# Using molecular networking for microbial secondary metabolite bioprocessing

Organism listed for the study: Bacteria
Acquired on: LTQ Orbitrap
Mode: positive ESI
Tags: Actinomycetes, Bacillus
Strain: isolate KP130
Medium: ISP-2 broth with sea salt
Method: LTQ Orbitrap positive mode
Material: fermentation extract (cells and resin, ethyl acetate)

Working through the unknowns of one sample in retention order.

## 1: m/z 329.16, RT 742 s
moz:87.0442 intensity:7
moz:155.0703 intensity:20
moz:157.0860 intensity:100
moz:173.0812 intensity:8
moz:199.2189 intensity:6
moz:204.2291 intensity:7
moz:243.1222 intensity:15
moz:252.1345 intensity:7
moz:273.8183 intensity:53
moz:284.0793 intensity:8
By mass alone: 157.0860 C8H13O3+, 155.0703 C8H11O3+, 87.0442 C4H7O2+.

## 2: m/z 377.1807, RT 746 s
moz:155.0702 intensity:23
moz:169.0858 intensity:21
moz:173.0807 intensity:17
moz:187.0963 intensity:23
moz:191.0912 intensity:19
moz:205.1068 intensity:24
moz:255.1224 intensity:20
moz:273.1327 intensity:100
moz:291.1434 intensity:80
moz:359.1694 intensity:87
By mass alone: 173.0807 C8H13O4+, 169.0858 C9H13O3+, 155.0702 C8H11O3+.

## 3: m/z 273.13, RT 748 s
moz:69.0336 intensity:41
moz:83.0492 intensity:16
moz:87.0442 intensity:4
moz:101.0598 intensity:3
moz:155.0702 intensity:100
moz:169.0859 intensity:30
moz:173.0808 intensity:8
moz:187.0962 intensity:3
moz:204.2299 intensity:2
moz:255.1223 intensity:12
By mass alone: 83.0492 C5H7O+, 69.0336 C4H5O+.

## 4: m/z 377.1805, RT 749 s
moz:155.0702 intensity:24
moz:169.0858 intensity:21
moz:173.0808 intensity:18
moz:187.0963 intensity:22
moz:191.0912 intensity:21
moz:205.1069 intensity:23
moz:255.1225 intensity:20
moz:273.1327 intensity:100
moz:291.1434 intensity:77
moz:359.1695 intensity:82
By mass alone: 173.0808 C8H13O4+, 169.0858 C9H13O3+, 155.0702 C8H11O3+.

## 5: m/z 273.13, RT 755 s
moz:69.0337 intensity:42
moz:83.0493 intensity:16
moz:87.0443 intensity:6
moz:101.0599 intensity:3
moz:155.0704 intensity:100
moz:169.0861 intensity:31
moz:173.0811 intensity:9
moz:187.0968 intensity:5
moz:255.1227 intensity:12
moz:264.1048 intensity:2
By mass alone: 87.0443 C4H7O2+, 83.0493 C5H7O+, 69.0337 C4H5O+.

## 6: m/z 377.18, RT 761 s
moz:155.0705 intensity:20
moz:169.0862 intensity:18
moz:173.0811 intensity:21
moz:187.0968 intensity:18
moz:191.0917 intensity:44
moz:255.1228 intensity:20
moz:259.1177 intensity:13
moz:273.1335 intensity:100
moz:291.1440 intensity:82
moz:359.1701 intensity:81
By mass alone: 173.0811 C8H13O4+, 169.0862 C9H13O3+, 155.0705 C8H11O3+.

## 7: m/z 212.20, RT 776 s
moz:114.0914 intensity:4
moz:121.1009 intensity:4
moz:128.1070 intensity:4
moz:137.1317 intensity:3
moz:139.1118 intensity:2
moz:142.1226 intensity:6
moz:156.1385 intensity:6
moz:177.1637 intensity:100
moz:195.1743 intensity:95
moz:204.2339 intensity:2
By mass alone: 156.1385 C9H18NO+, 142.1226 C8H16NO+.

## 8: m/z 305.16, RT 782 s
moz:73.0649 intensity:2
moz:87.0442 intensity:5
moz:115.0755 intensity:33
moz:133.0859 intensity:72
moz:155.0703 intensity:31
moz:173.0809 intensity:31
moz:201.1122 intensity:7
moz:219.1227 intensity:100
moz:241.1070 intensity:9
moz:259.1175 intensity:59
By mass alone: 173.0809 C8H13O4+, 155.0703 C8H11O3+, 133.0859 C6H13O3+, 115.0755 C6H11O2+. Commonly read as 133.0859 (polyethylene glycol unit), though other structures fit.

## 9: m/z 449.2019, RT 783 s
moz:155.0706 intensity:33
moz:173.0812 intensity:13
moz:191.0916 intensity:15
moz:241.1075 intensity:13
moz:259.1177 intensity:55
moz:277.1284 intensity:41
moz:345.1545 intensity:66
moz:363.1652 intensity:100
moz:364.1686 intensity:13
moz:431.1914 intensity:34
By mass alone: 173.0812 C8H13O4+, 155.0706 C8H11O3+.

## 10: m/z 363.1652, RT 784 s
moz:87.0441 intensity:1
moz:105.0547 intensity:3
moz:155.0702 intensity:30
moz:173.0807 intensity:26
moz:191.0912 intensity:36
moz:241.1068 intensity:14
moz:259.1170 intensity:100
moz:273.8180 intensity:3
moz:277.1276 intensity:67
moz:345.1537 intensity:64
By mass alone: 173.0807 C8H13O4+, 155.0702 C8H11O3+.

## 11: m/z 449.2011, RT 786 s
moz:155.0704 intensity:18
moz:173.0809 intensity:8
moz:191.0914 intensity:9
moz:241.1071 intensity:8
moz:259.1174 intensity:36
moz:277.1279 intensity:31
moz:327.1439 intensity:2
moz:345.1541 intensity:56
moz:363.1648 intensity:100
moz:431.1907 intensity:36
By mass alone: 173.0809 C8H13O4+, 155.0704 C8H11O3+.

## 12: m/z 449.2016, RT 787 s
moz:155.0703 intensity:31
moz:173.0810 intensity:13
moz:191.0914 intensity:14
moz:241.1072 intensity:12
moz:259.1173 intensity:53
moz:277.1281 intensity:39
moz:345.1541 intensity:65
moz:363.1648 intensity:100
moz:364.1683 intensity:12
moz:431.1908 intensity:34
By mass alone: 173.0810 C8H13O4+, 155.0703 C8H11O3+.

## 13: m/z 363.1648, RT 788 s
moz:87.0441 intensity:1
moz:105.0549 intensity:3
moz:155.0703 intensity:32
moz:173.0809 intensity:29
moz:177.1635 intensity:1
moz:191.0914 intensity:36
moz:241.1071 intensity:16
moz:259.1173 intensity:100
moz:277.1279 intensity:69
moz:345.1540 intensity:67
By mass alone: 173.0809 C8H13O4+, 155.0703 C8H11O3+.

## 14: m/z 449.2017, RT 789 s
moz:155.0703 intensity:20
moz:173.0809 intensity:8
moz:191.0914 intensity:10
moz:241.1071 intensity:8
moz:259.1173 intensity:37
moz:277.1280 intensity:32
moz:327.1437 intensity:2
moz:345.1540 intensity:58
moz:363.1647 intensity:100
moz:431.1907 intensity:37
By mass alone: 173.0809 C8H13O4+, 155.0703 C8H11O3+.

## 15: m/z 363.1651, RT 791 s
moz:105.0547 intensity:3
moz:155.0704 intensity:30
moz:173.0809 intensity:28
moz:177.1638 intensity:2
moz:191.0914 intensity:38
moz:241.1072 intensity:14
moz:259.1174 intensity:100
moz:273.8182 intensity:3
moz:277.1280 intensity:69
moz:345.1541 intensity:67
By mass alone: 173.0809 C8H13O4+, 155.0704 C8H11O3+.

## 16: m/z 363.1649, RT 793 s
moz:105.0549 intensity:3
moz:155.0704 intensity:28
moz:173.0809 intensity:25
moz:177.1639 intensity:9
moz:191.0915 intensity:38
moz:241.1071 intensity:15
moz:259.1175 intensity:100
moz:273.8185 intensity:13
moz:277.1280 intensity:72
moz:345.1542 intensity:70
By mass alone: 173.0809 C8H13O4+, 155.0704 C8H11O3+.

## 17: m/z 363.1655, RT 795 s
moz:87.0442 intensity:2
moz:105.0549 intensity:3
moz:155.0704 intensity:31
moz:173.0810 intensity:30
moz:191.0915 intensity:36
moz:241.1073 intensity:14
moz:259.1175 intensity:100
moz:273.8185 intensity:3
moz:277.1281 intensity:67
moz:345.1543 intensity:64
By mass alone: 173.0810 C8H13O4+, 155.0704 C8H11O3+.

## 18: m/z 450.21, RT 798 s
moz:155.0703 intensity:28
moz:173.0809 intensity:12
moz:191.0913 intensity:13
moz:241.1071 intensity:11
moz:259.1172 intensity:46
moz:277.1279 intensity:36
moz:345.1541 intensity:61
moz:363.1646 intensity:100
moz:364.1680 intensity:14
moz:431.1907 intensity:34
By mass alone: 173.0809 C8H13O4+, 155.0703 C8H11O3+.

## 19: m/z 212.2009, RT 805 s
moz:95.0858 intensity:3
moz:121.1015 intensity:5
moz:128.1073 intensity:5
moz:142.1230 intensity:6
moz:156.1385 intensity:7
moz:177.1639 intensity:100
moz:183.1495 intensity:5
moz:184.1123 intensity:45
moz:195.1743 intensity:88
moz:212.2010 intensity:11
By mass alone: 156.1385 C9H18NO+, 142.1230 C8H16NO+, 128.1073 C7H14NO+.

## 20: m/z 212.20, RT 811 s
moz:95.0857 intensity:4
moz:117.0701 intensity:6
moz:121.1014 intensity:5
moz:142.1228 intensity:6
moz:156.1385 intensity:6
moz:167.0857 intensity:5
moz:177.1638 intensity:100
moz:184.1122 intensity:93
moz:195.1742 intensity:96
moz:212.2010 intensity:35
By mass alone: 156.1385 C9H18NO+, 142.1228 C8H16NO+.

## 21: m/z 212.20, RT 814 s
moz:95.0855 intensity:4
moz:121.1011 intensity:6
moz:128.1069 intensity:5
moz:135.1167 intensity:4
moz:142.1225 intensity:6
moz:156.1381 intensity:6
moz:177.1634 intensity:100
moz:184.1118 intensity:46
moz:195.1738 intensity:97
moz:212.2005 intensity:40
By mass alone: 156.1381 C9H18NO+, 142.1225 C8H16NO+.

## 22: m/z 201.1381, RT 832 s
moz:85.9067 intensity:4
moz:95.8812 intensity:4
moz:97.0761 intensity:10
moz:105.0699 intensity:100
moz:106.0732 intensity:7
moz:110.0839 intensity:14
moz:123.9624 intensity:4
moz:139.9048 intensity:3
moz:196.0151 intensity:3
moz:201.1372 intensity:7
By mass alone: 105.0699 C8H9+, 97.0761 C5H9N2+.

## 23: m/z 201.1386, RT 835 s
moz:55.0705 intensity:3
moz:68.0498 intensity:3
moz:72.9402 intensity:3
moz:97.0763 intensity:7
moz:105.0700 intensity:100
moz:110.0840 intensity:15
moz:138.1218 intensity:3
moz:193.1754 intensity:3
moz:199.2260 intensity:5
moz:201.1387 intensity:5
By mass alone: 105.0700 C8H9+, 97.0763 C5H9N2+.

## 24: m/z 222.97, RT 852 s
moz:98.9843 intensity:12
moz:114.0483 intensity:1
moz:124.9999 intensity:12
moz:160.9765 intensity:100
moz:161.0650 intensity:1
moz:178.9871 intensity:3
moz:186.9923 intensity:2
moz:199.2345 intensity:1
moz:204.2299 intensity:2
Likely calcium adduct ion: CaC8H6NO2Cl+.

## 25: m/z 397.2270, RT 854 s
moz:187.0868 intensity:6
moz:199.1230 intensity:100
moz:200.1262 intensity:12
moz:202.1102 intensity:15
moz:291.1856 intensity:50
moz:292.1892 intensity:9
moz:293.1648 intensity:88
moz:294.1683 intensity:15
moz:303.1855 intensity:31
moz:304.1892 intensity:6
Unassigned.

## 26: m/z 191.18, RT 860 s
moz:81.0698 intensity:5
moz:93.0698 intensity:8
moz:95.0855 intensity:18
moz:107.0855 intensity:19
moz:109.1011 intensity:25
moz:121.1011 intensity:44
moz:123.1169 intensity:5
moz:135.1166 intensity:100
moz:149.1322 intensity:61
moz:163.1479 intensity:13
By mass alone: 163.1479 C12H19+, 149.1322 C11H17+, 135.1166 C10H15+, 121.1011 C9H13+, 109.1011 C8H13+, 107.0855 C8H11+, 95.0855 C7H11+, 93.0698 C7H9+.

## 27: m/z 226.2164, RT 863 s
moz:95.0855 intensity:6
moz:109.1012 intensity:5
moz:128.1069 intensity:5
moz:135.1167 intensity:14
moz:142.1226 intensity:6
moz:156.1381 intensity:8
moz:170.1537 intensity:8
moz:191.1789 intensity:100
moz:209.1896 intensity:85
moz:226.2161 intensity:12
By mass alone: 170.1537 C10H20NO+, 156.1381 C9H18NO+, 142.1226 C8H16NO+, 128.1069 C7H14NO+, 109.1012 C8H13+, 95.0855 C7H11+.

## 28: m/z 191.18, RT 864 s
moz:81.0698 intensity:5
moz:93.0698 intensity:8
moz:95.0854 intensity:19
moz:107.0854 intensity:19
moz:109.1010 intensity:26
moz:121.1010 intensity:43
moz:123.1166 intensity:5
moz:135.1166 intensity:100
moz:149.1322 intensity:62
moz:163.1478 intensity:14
By mass alone: 163.1478 C12H19+, 149.1322 C11H17+, 135.1166 C10H15+, 121.1010 C9H13+, 109.1010 C8H13+, 107.0854 C8H11+, 95.0854 C7H11+, 93.0698 C7H9+.

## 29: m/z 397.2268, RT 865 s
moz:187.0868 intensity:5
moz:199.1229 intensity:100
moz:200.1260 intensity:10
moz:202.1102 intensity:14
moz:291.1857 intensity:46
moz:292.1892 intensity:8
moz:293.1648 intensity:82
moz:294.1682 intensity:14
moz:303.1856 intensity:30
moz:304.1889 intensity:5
Unassigned.

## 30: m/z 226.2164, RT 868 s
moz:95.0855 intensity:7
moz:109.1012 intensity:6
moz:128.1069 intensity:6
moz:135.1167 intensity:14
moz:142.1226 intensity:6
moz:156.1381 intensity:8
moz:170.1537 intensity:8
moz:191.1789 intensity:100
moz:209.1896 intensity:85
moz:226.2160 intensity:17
By mass alone: 170.1537 C10H20NO+, 156.1381 C9H18NO+, 142.1226 C8H16NO+, 128.1069 C7H14NO+, 109.1012 C8H13+, 95.0855 C7H11+.

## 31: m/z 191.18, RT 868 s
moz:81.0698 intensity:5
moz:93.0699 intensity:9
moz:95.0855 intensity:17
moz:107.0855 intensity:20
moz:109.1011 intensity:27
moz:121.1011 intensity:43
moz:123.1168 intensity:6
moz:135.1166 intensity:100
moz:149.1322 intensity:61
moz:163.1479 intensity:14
By mass alone: 163.1479 C12H19+, 149.1322 C11H17+, 135.1166 C10H15+, 121.1011 C9H13+, 109.1011 C8H13+, 107.0855 C8H11+, 95.0855 C7H11+, 93.0699 C7H9+.

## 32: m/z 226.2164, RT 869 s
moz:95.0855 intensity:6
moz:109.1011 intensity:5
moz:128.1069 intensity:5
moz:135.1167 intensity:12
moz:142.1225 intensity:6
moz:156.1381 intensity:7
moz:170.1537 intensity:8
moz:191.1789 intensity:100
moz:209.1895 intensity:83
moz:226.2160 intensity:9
By mass alone: 170.1537 C10H20NO+, 156.1381 C9H18NO+, 142.1225 C8H16NO+, 128.1069 C7H14NO+, 109.1011 C8H13+, 95.0855 C7H11+.

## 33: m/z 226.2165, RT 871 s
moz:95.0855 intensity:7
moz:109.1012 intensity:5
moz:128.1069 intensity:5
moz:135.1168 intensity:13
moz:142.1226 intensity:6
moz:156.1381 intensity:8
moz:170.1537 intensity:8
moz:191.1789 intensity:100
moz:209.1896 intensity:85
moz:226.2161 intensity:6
By mass alone: 170.1537 C10H20NO+, 156.1381 C9H18NO+, 142.1226 C8H16NO+, 128.1069 C7H14NO+, 109.1012 C8H13+, 95.0855 C7H11+.

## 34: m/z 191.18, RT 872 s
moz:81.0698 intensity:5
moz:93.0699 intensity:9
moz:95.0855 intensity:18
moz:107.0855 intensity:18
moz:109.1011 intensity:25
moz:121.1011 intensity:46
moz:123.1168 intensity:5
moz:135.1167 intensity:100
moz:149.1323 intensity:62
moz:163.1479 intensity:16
By mass alone: 163.1479 C12H19+, 149.1323 C11H17+, 135.1167 C10H15+, 121.1011 C9H13+, 109.1011 C8H13+, 107.0855 C8H11+, 95.0855 C7H11+, 93.0699 C7H9+.
